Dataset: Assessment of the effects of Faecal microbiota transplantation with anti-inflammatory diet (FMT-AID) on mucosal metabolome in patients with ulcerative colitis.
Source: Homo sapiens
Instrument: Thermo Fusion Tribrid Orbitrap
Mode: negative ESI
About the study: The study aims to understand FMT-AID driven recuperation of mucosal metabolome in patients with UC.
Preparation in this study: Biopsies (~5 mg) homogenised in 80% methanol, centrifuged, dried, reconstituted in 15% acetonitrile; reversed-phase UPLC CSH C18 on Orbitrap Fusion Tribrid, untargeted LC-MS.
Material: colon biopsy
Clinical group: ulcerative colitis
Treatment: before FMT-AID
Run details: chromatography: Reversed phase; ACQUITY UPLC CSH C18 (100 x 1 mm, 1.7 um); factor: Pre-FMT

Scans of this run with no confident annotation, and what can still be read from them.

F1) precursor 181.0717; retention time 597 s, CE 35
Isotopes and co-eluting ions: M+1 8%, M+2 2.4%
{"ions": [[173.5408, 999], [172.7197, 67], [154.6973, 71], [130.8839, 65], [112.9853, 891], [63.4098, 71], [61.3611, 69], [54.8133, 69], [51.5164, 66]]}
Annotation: Tentative composition C6H13O6-. A better scan would help confirm this. Some main peaks are unassigned, so the spectrum may be mixed.

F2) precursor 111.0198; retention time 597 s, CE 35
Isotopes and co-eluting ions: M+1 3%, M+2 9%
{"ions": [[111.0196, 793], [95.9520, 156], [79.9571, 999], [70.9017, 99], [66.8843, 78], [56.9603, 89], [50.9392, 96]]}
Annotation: Reads as inorganic or metal-containing ion.

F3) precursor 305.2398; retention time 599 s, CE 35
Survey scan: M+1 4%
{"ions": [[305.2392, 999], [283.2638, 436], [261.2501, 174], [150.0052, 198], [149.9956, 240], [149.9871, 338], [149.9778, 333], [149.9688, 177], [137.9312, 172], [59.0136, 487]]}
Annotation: Tentative composition C20H31O2-. The selected precursor is its M+2 isotope peak.

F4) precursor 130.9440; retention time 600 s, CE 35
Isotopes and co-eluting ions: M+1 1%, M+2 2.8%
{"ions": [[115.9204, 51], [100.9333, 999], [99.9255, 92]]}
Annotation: Reads as inorganic or metal-containing ion.

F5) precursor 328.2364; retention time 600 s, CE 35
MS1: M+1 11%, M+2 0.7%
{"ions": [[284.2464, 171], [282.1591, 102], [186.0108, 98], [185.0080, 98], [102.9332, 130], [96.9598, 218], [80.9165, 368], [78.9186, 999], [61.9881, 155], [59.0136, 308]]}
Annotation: Composition C22H31O2-; not identified further. The selected precursor is its M+1 isotope peak.

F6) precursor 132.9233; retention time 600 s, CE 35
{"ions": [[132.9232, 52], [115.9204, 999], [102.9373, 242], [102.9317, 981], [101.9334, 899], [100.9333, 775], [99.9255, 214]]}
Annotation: Reads as inorganic or metal-containing ion.

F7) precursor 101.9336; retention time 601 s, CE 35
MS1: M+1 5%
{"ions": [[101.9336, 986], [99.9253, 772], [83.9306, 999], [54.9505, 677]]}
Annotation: Reads as inorganic or metal-containing ion. A better scan would help confirm this.

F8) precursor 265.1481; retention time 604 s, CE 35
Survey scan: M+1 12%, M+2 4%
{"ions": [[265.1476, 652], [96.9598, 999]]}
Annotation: Ion C12H25O4S-, likely [M-H]- of C12H26O4S; structure open. Likely class: Organic sulfuric acids and derivatives.
Structure candidates for C12H26O4S [M-H]-, most likely first: Dodecyl sulfate, CCCCCCCCCCCCOS(=O)(=O)O: 27%; dodecan-5-yl hydrogen sulfate, CCCCCCCC(CCCC)OS(=O)(=O)O: 7%; dodecan-6-yl hydrogen sulfate, CCCCCCC(CCCCC)OS(=O)(=O)O: 7%; 7-methylundecyl hydrogen sulfate, CCCCC(C)CCCCCCOS(=O)(=O)O: 5%; 2-methylundecyl hydrogen sulfate, CCCCCCCCCC(C)COS(=O)(=O)O: 4%; none of these: 50%
Fragment ions: 265.1476: C12H25O4S- (precursor); 96.9598: HO4S-

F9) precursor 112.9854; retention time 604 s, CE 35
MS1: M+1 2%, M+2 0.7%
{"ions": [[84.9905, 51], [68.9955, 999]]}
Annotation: [M-H]- of C2HF3O2; best candidate, uncertain: Trifluoroacetic acid, O=C(O)C(F)(F)F.
Structure candidates for C2HF3O2 [M-H]-, most likely first: Trifluoroacetic acid, O=C(O)C(F)(F)F: 51%; none of these: 49%
Fragment ions: 84.9905: CF3O- (loss of CO); 68.9955: CF3- (loss of CO2)

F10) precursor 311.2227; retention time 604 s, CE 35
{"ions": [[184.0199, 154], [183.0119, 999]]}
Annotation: Composition C18H31O4-; not identified further. The spectrum may be mixed.

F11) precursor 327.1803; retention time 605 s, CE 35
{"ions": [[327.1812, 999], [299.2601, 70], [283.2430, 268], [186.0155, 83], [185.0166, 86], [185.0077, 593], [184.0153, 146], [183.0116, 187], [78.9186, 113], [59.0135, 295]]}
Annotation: Tentative composition C18H29O3S-. The selected precursor is its M+2 isotope peak. The spectrum may be mixed.

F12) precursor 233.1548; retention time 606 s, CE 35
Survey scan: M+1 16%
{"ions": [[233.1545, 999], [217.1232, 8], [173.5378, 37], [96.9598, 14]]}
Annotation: Composition C15H21O2-; not identified further.

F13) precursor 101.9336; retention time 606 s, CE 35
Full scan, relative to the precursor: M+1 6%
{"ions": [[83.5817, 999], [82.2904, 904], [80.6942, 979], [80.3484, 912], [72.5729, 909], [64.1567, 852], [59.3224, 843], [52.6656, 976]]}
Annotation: Reads as inorganic or metal-containing ion. A better scan would help confirm this.

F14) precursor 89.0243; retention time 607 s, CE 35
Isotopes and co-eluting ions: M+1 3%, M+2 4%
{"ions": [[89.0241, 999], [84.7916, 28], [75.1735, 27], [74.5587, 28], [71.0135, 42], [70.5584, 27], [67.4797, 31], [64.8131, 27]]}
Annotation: Composition C3H5O3-; not identified further. A better scan would help confirm this.

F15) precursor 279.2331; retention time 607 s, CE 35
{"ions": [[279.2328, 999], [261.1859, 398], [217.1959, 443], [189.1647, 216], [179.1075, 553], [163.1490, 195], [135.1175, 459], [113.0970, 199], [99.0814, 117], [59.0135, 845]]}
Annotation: Tentatively the lipid FA 18:2 (C18H32O2, [M-H]-). The spectrum may be mixed.
Fragment ions: 279.2328: C18H31O2- (precursor); 217.1959: C16H25- (loss of C2H6O2); 189.1647: C14H21- (loss of C4H10O2); 179.1075: C11H15O2-; 163.1490: C12H19-; 135.1175: C10H15-; 113.0970: C7H13O-; 99.0814: C6H11O-; 59.0135: C2H3O2-

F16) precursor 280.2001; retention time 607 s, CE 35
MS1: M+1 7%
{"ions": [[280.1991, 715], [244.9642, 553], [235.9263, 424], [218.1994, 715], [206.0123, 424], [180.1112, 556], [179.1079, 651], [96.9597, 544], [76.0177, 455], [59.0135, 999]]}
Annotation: Composition C17H27O3-; not identified further. The selected precursor is its M+1 isotope peak.

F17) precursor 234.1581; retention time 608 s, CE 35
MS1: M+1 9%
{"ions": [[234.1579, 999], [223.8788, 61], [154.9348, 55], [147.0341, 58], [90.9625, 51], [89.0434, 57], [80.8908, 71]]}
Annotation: Composition C15H21O2-; not identified further. The selected precursor is its M+1 isotope peak.

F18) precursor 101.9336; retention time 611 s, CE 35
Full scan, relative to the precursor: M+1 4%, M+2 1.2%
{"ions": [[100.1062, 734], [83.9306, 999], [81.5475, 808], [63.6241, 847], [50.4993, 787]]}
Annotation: Reads as inorganic or metal-containing ion. A better scan would help confirm this.

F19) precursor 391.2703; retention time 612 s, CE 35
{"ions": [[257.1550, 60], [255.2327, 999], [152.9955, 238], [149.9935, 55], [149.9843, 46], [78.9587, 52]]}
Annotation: Tentative composition C20H39O7-. The spectrum may be mixed.
Fragment ions: 255.2327: C16H31O2-

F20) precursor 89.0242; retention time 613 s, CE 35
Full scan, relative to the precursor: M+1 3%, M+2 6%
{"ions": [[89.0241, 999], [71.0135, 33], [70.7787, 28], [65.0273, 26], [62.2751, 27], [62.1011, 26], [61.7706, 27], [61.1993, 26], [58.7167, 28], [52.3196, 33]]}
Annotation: Composition C3H5O3-; not identified further. A better scan would help confirm this.

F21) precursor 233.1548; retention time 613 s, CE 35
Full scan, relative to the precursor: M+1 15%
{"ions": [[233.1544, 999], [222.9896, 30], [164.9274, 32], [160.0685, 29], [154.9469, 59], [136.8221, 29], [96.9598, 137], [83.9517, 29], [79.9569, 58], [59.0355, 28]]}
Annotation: Composition C15H21O2-; not identified further. A better scan would help confirm this.

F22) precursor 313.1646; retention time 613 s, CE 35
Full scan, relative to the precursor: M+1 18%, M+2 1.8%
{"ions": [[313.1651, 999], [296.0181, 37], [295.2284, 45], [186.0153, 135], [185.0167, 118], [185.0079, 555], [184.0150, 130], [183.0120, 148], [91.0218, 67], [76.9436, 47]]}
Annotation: Tentative composition C17H27O3S-. The selected precursor is its M+2 isotope peak.

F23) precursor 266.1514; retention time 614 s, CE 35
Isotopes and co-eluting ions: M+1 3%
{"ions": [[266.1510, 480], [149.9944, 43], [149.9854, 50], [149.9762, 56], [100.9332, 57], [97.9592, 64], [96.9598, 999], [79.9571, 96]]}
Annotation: Ion C12H25O4S-, likely [M-H]- of C12H26O4S; structure open. Likely class: Organic sulfuric acids and derivatives. The selected precursor is its M+1 isotope peak.

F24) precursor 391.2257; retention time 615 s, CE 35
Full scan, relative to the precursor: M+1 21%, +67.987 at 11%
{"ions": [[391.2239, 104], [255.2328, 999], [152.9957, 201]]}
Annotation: [M-H]- of C19H37O6P; a weak lead is CPA(16:0/0:0), CCCCCCCCCCCCCCCC(=O)OCC1COP(=O)(O)O1 or something close to it. Likely class: Glycerophospholipids.
Structure candidates for C19H37O6P [M-H]-, most likely first: CPA(16:0/0:0), CCCCCCCCCCCCCCCC(=O)OCC1COP(=O)(O)O1: 61%; none of these: 39%
Fragment ions: 391.2239: C19H36O6P- (precursor); 255.2328: C16H31O2-; 152.9957: C3H6O5P-

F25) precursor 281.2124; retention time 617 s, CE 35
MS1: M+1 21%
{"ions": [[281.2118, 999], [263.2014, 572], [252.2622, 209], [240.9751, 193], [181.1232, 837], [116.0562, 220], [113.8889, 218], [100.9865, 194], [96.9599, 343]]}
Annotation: Tentatively the lipid FA 17:2;O (C17H30O3, [M-H]-). A better scan would help confirm this.
Fragment ions: 281.2118: C17H29O3- (precursor); 263.2014: C17H27O2- (loss of H2O); 181.1232: C11H17O2-

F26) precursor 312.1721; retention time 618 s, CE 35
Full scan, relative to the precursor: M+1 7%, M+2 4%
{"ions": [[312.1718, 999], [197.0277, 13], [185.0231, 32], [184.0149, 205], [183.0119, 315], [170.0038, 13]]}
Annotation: Ion C17H27O3S-, likely [M-H]- of C17H28O3S; structure open. Likely class: Benzene and substituted derivatives. The selected precursor is its M+1 isotope peak.

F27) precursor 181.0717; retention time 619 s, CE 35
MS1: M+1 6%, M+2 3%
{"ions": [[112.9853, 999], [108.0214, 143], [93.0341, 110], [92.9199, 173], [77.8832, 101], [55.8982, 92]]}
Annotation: Tentative composition C6H13O6-. A better scan would help confirm this. Some main peaks are unassigned, so the spectrum may be mixed.

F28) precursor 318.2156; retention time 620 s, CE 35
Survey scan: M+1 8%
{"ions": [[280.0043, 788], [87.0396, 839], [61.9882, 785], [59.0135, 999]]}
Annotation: Composition C20H29O3-; not identified further. The selected precursor is its M+1 isotope peak.

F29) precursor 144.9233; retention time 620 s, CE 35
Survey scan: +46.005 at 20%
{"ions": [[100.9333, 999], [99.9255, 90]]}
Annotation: Reads as inorganic or metal-containing ion.

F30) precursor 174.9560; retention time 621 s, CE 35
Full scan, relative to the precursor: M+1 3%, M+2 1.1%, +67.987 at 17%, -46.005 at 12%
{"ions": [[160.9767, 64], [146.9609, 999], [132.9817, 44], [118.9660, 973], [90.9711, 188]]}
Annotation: Reads as calcium adduct ion (CaC3H3O6-).
